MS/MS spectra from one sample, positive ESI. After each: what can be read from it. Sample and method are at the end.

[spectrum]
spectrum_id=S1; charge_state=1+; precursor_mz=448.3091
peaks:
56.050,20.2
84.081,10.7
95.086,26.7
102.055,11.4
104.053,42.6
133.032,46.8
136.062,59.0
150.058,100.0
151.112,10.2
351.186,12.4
Fragments with one fitting formula: 151.112 C10H15O+, 136.062 C5H6N5+, 102.055 C4H8NO2+, 95.086 C7H11+, 84.081 C5H10N+, 56.050 C3H6N+. No formula scored well. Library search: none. It comes off at 252 s.

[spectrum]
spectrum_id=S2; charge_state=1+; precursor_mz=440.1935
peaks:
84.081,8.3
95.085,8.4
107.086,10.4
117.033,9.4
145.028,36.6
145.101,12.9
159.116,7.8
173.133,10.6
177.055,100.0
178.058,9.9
Fragments with one fitting formula: 173.133 C13H17+, 159.116 C12H15+, 145.101 C11H13+, 107.086 C8H11+, 95.085 C7H11+, 84.081 C5H10N+. No formula scored well. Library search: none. It comes off at 268 s.

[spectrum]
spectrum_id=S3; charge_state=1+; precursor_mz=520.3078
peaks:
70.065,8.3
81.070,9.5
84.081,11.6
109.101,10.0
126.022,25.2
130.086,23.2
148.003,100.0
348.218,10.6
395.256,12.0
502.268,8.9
Likely formula C27H47NO5S ([M+Na]+, ion C27H47NNaO5S+). A better scan would help confirm this. Estimated probability 0.80. It comes off at 263 s.
Ranked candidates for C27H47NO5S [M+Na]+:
CC(CCC(=O)NCCS(=O)(=O)O)C1CCC2C1(C)CCC1C3(C)CCCCC3CC(O)C12C, p=0.08
COC1CCC2(C)C(CCC3C2CCC2(C)C(C(C)CCC(=O)NCCS(=O)(=O)O)CCC32)C1 (in silico), p=0.06
CC1CCC2(C)C(C1)CC(O)C1C2CCC2(C)C(C(C)CCC(=O)NCCS(=O)(=O)O)CCC12, p=0.04
CC(CCCC(=O)NCCS(=O)(=O)O)C1CCC2C3CCC4CC(O)CCC4(C)C3CCC12C (in silico), p=0.04
CC(CCC(=O)NCCS(=O)(=O)O)C1CCC2C3CC(C)C4CC(O)CCC4(C)C3CCC12C, p=0.04
other, p=0.74
Assigned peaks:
70.065 C4H8N+
81.070 C6H9+
84.081 C5H10N+
109.101 C8H13+
126.022 C2H8NO3S+
130.086 C6H12NO2+

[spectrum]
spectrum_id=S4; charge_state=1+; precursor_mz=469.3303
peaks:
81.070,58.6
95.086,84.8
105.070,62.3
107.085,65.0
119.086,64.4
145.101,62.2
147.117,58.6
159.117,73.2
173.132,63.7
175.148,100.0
Fragments with one fitting formula: 173.132 C13H17+, 159.117 C12H15+, 147.117 C11H15+, 145.101 C11H13+, 119.086 C9H11+, 107.085 C8H11+, 105.070 C8H9+, 95.086 C7H11+, 81.070 C6H9+. No formula scored well. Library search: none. It comes off at 269 s.

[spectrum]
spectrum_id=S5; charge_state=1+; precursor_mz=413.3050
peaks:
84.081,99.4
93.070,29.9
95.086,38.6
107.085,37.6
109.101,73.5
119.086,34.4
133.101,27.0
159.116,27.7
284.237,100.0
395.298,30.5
Fragments with one fitting formula: 159.116 C12H15+, 133.101 C10H13+, 119.086 C9H11+, 109.101 C8H13+, 107.085 C8H11+, 95.086 C7H11+, 93.070 C7H9+, 84.081 C5H10N+. No formula scored well. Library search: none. It comes off at 268 s.

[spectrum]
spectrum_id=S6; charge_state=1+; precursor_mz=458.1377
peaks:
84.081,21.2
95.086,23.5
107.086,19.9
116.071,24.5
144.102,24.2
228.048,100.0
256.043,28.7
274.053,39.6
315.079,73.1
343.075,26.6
Ranked ion formulas (unconfirmed): C22H24N3O6S+ 0.67. Top candidate: [M+H]+ of C22H23N3O6S. Assuming C22H24N3O6S+: fragment formulas: 343.075 C17H15N2O4S+, 315.079 C16H15N2O3S+, 274.053 C14H12NO3S+, 256.043 C14H10NO2S+, 228.048 C13H10NOS+, 144.102 C7H14NO2+, 116.071 C5H10NO2+, 107.086 C8H11+, 95.086 C7H11+, 84.081 C5H10N+. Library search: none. It comes off at 255 s.

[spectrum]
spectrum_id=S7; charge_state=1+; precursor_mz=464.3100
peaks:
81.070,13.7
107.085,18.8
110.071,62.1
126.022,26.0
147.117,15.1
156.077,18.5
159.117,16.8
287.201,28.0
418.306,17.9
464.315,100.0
Neutral losses: CH2O2 to 418.306. Fragments with one fitting formula: 159.117 C12H15+, 156.077 C6H10N3O2+, 147.117 C11H15+, 110.071 C5H8N3+, 107.085 C8H11+, 81.070 C6H9+. No formula scored well. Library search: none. It comes off at 265 s.

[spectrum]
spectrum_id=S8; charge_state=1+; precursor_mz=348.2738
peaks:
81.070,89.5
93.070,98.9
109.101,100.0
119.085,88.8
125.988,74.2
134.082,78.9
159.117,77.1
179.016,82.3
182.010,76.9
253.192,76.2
Best ion formula, uncertain: C18H38NO5+. Estimated probability 0.70. It comes off at 265 s.
Assigned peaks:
81.070 C6H9+
93.070 C7H9+
109.101 C8H13+
119.085 C9H11+
159.117 C12H15+

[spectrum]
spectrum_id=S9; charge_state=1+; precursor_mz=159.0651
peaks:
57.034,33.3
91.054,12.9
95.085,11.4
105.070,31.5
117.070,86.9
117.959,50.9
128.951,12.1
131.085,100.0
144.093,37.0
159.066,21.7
Best ion formula, uncertain: C7H11O4+. A better scan would help confirm this. It comes off at 254 s.

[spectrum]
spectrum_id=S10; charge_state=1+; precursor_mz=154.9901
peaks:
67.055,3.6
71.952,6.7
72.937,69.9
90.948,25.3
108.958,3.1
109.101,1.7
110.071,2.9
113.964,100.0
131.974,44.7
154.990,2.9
Likely inorganic or metal-containing ion. Estimated probability 0.80. It comes off at 256 s.

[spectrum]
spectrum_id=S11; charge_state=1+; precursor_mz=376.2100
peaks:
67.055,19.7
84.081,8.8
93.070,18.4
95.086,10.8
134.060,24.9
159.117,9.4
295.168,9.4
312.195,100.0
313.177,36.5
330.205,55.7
Best ion formula, uncertain: C21H30NO5+. Estimated probability 0.79. It comes off at 253 s.
Assigned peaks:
67.055 C5H7+
84.081 C5H10N+
93.070 C7H9+
95.086 C7H11+
134.060 C8H8NO+
159.117 C12H15+
295.168 C20H23O2+ (loss of CH7NO3)
312.195 C20H26NO2+ (loss of CH2O2 + H2O)
330.205 C20H28NO3+ (loss of CH2O2)

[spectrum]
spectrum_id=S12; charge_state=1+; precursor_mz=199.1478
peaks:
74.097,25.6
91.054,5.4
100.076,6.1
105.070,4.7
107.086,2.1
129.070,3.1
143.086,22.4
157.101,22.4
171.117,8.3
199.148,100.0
The ion is C15H19+. Estimated probability 1.00. It comes off at 271 s.
Assigned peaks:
91.054 C7H7+
105.070 C8H9+ (loss of C7H10)
107.086 C8H11+ (loss of C7H8)
129.070 C10H9+ (loss of C5H10)
143.086 C11H11+ (loss of C4H8)
157.101 C12H13+ (loss of C3H6)
171.117 C13H15+ (loss of C2H4)
199.148 C15H19+ (precursor)

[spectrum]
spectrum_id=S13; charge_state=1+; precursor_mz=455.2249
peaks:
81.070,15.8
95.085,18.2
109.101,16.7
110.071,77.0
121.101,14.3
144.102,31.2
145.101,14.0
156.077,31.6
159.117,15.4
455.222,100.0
Fragments with one fitting formula: 159.117 C12H15+, 156.077 C6H10N3O2+, 145.101 C11H13+, 144.102 C7H14NO2+, 121.101 C9H13+, 110.071 C5H8N3+, 109.101 C8H13+, 95.085 C7H11+, 81.070 C6H9+. Ranked ion formulas (unconfirmed): C19H31N6O7+ 0.27. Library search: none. It comes off at 261 s.

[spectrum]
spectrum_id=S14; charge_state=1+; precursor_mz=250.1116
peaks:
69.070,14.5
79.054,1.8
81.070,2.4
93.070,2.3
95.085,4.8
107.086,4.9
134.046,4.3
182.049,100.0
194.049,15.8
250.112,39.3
[M+H]+ of C11H15N5S; best candidate, uncertain: N-(3-methylbut-2-enyl)-2-methylsulfanyl-7H-purin-6-amine, CSc1nc(NCC=C(C)C)c2[nH]cnc2n1. Estimated probability 0.60. It comes off at 253 s.
Ranked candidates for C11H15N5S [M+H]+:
N-(3-methylbut-2-enyl)-2-methylsulfanyl-7H-purin-6-amine, CSc1nc(NCC=C(C)C)c2[nH]cnc2n1, p=0.60
other, p=0.40
Assigned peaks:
69.070 C5H9+
95.085 C7H11+
107.086 C8H11+
134.046 C5H4N5+
182.049 C6H8N5S+ (loss of C5H8)
194.049 C7H8N5S+ (loss of C4H8)
250.112 C11H16N5S+ (precursor)

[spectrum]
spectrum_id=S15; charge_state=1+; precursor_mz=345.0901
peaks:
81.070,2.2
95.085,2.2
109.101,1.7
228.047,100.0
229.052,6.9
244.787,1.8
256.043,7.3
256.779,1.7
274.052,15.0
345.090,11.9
Likely formula C17H16N2O4S ([M+H]+, ion C17H17N2O4S+). A better scan would help confirm this. Estimated probability 0.75. It comes off at 266 s.
Assigned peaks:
228.047 C13H10NOS+
256.043 C14H10NO2S+ (loss of C3H7NO2)
274.052 C14H12NO3S+ (loss of C3H5NO)
345.090 C17H17N2O4S+ (precursor)

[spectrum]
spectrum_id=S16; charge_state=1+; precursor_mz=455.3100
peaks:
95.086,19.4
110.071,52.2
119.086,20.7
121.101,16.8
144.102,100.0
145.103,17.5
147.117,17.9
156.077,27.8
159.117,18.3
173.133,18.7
Fragments with one fitting formula: 173.133 C13H17+, 159.117 C12H15+, 156.077 C6H10N3O2+, 147.117 C11H15+, 144.102 C7H14NO2+, 121.101 C9H13+, 119.086 C9H11+, 110.071 C5H8N3+, 95.086 C7H11+. No formula scored well. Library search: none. It comes off at 256 s.

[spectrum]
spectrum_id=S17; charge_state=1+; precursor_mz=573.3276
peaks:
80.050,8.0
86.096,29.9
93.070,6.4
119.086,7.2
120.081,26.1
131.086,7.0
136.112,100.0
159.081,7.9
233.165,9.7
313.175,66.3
Likely formula C30H44N4O7 ([M+H]+, ion C30H45N4O7+). Estimated probability 0.89. It comes off at 258 s.
Assigned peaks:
80.050 C5H6N+
86.096 C5H12N+
93.070 C7H9+
119.086 C9H11+
120.081 C8H10N+
131.086 C10H11+
136.112 C9H14N+
159.081 C11H11O+
233.165 C14H21N2O+
313.175 C15H25N2O5+

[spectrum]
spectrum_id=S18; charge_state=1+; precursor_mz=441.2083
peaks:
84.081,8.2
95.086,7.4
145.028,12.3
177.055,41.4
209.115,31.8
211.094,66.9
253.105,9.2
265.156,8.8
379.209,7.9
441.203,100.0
Fragments with one fitting formula: 95.086 C7H11+, 84.081 C5H10N+. No formula scored well. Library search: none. It comes off at 257 s.

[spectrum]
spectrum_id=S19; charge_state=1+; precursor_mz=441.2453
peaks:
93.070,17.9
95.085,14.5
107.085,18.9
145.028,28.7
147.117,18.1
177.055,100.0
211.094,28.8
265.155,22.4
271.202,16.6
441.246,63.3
Best ion formula, uncertain: C21H38NaO8+. This ion alone may not settle the call. Estimated probability 0.57. It comes off at 254 s.
Assigned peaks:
93.070 C7H9+
95.085 C7H11+
107.085 C8H11+
145.028 C9H5O2+
147.117 C11H15+
177.055 C10H9O3+
211.094 C9H16NaO4+
271.202 C17H28NaO+
441.246 C21H38NaO8+ (precursor)

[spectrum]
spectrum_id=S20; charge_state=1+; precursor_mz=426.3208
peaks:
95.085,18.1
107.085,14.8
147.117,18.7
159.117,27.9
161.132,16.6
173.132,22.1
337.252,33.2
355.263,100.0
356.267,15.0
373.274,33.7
[M+NH4]+ of C24H40O5, probably Muricholic acid, CC(CCC(=O)O)C1CCC2C3C(O)C(O)C4CC(O)CCC4(C)C3CCC12C. Class: Steroids and steroid derivatives. Estimated probability 0.72. It comes off at 272 s.
Ranked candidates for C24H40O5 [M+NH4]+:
Muricholic acid, CC(CCC(=O)O)C1CCC2C3C(O)C(O)C4CC(O)CCC4(C)C3CCC12C, p=0.72
CC(CCC(=O)O)C1CCC2C3C(O)CC4CC(O)CCC4(C)C3C(O)CC12C, p=0.05
other, p=0.23
Assigned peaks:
95.085 C7H11+
107.085 C8H11+
147.117 C11H15+
159.117 C12H15+
161.132 C12H17+
173.132 C13H17+
337.252 C24H33O+ (loss of H11NO4)
355.263 C24H35O2+ (loss of H9NO3)
373.274 C24H37O3+ (loss of 2 H2O + NH3)

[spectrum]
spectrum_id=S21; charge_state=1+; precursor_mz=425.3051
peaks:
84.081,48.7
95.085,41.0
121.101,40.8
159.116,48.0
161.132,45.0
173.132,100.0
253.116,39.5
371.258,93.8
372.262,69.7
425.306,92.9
Fragments with one fitting formula: 173.132 C13H17+, 161.132 C12H17+, 159.116 C12H15+, 121.101 C9H13+, 95.085 C7H11+, 84.081 C5H10N+. No formula scored well. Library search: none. It comes off at 253 s.

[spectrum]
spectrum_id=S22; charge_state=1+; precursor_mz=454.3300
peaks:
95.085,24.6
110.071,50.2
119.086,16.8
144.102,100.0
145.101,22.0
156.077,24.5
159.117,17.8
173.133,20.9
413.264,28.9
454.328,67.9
Fragments with one fitting formula: 173.133 C13H17+, 159.117 C12H15+, 156.077 C6H10N3O2+, 145.101 C11H13+, 144.102 C7H14NO2+, 119.086 C9H11+, 110.071 C5H8N3+, 95.085 C7H11+. No formula scored well. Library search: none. It comes off at 259 s.

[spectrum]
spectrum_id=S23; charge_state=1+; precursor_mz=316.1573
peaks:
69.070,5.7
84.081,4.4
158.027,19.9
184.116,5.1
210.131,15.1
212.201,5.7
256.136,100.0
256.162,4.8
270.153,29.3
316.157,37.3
Best ion formula, uncertain: C15H26NO4S+. A better scan would help confirm this. Estimated probability 0.74. It comes off at 255 s.
Assigned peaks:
69.070 C5H9+
84.081 C5H10N+
158.027 C6H8NO2S+
184.116 C10H18NS+
210.131 C12H20NS+
212.201 C13H26NO+
256.136 C13H22NO2S+ (loss of C2H4O2)
270.153 C14H24NO2S+ (loss of CH2O2)
316.157 C15H26NO4S+ (precursor)

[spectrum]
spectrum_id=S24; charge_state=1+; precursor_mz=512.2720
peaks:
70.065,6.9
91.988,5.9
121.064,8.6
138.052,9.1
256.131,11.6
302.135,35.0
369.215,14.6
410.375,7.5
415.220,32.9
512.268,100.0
Fragments with one fitting formula: 70.065 C4H8N+. Ranked ion formulas (unconfirmed): C26H39N3NaO6+ 0.10. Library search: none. It comes off at 273 s.

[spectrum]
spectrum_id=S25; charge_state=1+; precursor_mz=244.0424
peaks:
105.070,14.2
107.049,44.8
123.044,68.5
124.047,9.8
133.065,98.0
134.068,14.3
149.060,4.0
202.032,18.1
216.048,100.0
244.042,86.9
Best ion formula, uncertain: C13H10NO2S+. Estimated probability 0.78. It comes off at 254 s.
Assigned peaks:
107.049 C7H7O+
123.044 C7H7O2+
202.032 C11H8NOS+ (loss of C2H2O)
216.048 C12H10NOS+ (loss of CO)
244.042 C13H10NO2S+ (precursor)

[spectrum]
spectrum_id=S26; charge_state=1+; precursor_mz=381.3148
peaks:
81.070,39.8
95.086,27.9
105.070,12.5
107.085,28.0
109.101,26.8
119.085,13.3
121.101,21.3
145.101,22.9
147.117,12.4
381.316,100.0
Fragments with one fitting formula: 147.117 C11H15+, 145.101 C11H13+, 121.101 C9H13+, 119.085 C9H11+, 109.101 C8H13+, 107.085 C8H11+, 105.070 C8H9+, 95.086 C7H11+, 81.070 C6H9+. No formula scored well. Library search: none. It comes off at 267 s.

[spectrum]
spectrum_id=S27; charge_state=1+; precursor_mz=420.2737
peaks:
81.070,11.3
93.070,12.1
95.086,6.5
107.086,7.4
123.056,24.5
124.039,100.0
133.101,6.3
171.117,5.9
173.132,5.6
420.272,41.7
Ranked ion formulas (unconfirmed): C24H38NO5+ 0.76. Assuming C24H38NO5+: fragment formulas: 173.132 C13H17+, 171.117 C13H15+, 133.101 C10H13+, 107.086 C8H11+, 95.086 C7H11+, 93.070 C7H9+, 81.070 C6H9+. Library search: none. It comes off at 268 s.

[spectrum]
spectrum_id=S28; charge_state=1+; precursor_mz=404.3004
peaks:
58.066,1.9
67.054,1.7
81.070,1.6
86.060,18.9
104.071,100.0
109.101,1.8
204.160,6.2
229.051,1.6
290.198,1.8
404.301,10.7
A weak lead: CAR 14:0;O2, C21H41NO6, [M+H]+. A better scan would help confirm this. Estimated probability 0.52. It comes off at 253 s.
Assigned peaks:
86.060 C4H8NO+
104.071 C4H10NO2+
204.160 C10H22NO3+
404.301 C21H42NO6+ (precursor)

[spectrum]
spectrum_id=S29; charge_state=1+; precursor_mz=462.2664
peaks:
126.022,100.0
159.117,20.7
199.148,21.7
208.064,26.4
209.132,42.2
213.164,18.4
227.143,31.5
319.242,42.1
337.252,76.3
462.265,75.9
Best ion formula, uncertain: C26H40NO4S+. Estimated probability 0.64. It comes off at 268 s.
Assigned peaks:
126.022 C2H8NO3S+
159.117 C12H15+
199.148 C15H19+
208.064 C7H14NO4S+
209.132 C16H17+
213.164 C16H21+
227.143 C16H19O+
319.242 C24H31+
337.252 C24H33O+
462.265 C26H40NO4S+ (precursor)

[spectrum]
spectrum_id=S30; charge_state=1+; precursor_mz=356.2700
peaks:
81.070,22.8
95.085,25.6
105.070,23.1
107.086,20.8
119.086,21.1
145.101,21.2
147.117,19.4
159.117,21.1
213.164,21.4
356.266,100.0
Ranked ion formulas (unconfirmed): C22H34N3O+ 0.79. Top candidate: [M+H]+ of C22H33N3O. Assuming C22H34N3O+: fragment formulas: 213.164 C16H21+, 159.117 C12H15+, 147.117 C11H15+, 145.101 C11H13+, 119.086 C9H11+, 107.086 C8H11+, 105.070 C8H9+, 95.085 C7H11+, 81.070 C6H9+. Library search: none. It comes off at 266 s.

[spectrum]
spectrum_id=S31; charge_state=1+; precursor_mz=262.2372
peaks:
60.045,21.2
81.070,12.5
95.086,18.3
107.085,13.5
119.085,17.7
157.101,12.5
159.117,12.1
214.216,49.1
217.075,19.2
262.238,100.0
Best ion formula, uncertain: C14H32NO3+. Estimated probability 0.65. It comes off at 265 s.
Assigned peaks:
60.045 C2H6NO+
81.070 C6H9+
95.086 C7H11+
107.085 C8H11+
119.085 C9H11+
214.216 C13H28NO+ (loss of CH4O2)
262.238 C14H32NO3+ (precursor)

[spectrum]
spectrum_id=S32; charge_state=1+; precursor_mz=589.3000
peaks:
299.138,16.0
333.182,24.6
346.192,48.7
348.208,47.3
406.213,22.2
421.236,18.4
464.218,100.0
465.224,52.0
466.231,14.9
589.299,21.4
Likely formula C33H40N4O6 ([M+H]+, ion C33H41N4O6+). Class: Tetrapyrroles and derivatives. Estimated probability 0.83. It comes off at 260 s.
Ranked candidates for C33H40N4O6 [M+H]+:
CC=C1C(=CC2=NC(=Cc3[nH]c(CC4NC(=O)C(CC)=C4C)c(C)c3CCC(=O)O)C(CCC(=O)O)=C2C)NC(=O)C1C (in silico), p=0.10
other, p=0.90
Assigned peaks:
299.138 C17H19N2O3+
333.182 C21H23N3O+•
346.192 C22H24N3O+
406.213 C24H28N3O3+
464.218 C26H30N3O5+
465.224 C26H31N3O5+•
466.231 C26H32N3O5+
589.299 C33H41N4O6+ (precursor)

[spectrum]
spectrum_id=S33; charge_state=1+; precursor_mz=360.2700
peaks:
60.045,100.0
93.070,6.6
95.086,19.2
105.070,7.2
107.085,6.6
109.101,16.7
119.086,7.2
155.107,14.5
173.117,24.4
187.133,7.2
Fragments with one fitting formula: 155.107 C9H15O2+, 119.086 C9H11+, 109.101 C8H13+, 107.085 C8H11+, 105.070 C8H9+, 95.086 C7H11+, 93.070 C7H9+, 60.045 C2H6NO+. No formula scored well. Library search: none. It comes off at 262 s.

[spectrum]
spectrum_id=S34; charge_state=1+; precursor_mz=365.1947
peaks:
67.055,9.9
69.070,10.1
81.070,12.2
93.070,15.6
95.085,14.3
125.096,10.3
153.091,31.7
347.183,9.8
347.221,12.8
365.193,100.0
Neutral losses: H2O to 347.183. Fragments with one fitting formula: 125.096 C8H13O+, 95.085 C7H11+, 93.070 C7H9+, 81.070 C6H9+, 69.070 C5H9+, 67.055 C5H7+. No formula scored well. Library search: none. It comes off at 257 s.

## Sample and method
Organism: Mus musculus
MS platform: Q Exactive
Study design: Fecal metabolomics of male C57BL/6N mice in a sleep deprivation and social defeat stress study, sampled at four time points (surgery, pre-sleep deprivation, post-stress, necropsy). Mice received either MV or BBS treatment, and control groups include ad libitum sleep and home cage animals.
Sleep: sleep deprivation
Method: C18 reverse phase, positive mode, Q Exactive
Latitude and longitude as deposited: 42.06 N, 87.67 W
Material: stool
Strain: C57BL/6N
Time: post stress
Treatment: BBS (control)
Extract: methanol-water (1:1)
Study: ONR Primary - Stool
Tags: sleep, GNPS, ONR, Stool, Metabolomics
